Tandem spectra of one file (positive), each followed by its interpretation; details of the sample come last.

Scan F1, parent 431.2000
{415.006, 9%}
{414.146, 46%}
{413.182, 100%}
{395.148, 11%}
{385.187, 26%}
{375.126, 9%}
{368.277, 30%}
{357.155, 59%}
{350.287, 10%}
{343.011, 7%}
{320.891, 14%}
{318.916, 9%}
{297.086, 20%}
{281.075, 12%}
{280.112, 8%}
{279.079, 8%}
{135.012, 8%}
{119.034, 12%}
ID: Tentative composition C22H32NaO7+. A better scan would help confirm this. Much of the strong signal is not assigned to this ion. Retention time: 700 s.

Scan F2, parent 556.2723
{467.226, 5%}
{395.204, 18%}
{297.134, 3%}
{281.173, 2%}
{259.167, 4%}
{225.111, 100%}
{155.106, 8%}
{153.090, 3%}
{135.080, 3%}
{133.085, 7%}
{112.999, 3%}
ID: Likely formula C27H38O11 ([M+NH4]+, ion C27H42NO11+). (p = 0.82). Retention time: 700 s.
Chance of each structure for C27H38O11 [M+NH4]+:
  C=CC(=O)OCC(CC)(COCCC(=O)OCC(CC)(COC(=O)C=C)COC(=O)C=C)COC(=O)C=C (0.46)
  C=CC(=O)OCCC(=O)OCC(CC)(COCC(CC)(COC(=O)C=C)COC(=O)C=C)COC(=O)C=C (in silico) (0.04)
  not listed (0.50)
Peak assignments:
  467.226 C24H35O9+ (C3H7NO2 lost)
  395.204 C21H31O7+
  225.111 C12H17O4+
  155.106 C9H15O2+
  133.085 C6H13O3+

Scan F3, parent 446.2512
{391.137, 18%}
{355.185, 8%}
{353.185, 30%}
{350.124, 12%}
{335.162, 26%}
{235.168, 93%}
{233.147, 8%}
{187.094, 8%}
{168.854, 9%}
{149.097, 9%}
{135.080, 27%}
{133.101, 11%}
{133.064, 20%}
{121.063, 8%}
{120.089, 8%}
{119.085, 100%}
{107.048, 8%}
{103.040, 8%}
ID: Likely formula C25H32O6 ([M+NH4]+, ion C25H36NO6+). A better scan would help confirm this. (p = 0.71). Retention time: 708 s.
Peak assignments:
  335.162 C22H23O3+
  235.168 C15H23O2+
  135.080 C9H11O+
  133.101 C10H13+
  133.064 C9H9O+
  121.063 C8H9O+
  119.085 C9H11+
  107.048 C7H7O+

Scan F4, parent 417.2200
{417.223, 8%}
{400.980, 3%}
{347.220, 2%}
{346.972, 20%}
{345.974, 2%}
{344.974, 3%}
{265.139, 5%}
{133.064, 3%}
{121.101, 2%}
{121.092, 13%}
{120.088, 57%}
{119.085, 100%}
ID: Formula candidates: C19H33N2O8+ (51% of fragment height). Low-mass fragments fit 119.085 C9H11+. Retention time: 709 s.

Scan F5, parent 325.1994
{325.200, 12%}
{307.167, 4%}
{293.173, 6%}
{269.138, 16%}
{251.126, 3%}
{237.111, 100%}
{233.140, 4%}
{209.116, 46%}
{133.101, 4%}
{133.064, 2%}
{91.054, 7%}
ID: Tentative composition C18H29O5+. A better scan would help confirm this. (p = 0.69). Retention time: 711 s.
Peak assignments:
  325.200 precursor
  293.173 C17H25O4+ (CH4O lost)
  269.138 C14H21O5+ (C4H8 lost)
  237.111 C13H17O4+ (C5H12O lost)
  209.116 C12H17O3+
  133.101 C10H13+
  91.054 C7H7+

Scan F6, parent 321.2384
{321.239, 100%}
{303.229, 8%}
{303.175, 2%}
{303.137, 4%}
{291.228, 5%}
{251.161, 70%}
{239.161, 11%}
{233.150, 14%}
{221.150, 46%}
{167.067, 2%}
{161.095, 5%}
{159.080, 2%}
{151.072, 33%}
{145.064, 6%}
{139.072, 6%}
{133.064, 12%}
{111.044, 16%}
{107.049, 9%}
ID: Tentative composition C18H34NaO3+. This spectrum alone may not be enough to confirm it. (p = 0.57). Retention time: 718 s.
Peak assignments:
  321.239 precursor
  303.229 C18H32NaO2+ (H2O lost)
  291.228 C17H32NaO2+ (CH2O lost)
  251.161 C13H24NaO3+ (C5H10 lost)
  239.161 C12H24NaO3+ (C6H10 lost)
  233.150 C13H22NaO2+ (C5H12O lost)
  221.150 C12H22NaO2+
  151.072 C7H12NaO2+
  139.072 C6H12NaO2+
  111.044 C6H7O2+
  107.049 C7H7O+

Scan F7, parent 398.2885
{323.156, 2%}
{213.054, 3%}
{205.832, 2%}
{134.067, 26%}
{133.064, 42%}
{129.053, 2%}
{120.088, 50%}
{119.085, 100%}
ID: Tentative composition C22H40NO5+. A better scan would help confirm this. (p = 0.79). Retention time: 722 s.
Peak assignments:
  133.064 C9H9O+
  119.085 C9H11+

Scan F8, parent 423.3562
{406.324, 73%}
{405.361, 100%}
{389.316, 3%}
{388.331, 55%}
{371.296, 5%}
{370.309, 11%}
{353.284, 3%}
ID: Tentative composition C25H47N2O3+. Much of the strong signal is not assigned to this ion. Retention time: 725 s.

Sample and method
Organism: Homo sapiens
MS platform: LTQ Orbitrap Velos
Preparation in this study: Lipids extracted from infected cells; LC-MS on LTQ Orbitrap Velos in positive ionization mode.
Material: cells
Time: 72 h post-infection
Strain: 2B4
Dose: MOI 5
Treatment: icSARS-CoV infection
Method: lipidomics, positive ionization, LTQ Orbitrap Velos
Data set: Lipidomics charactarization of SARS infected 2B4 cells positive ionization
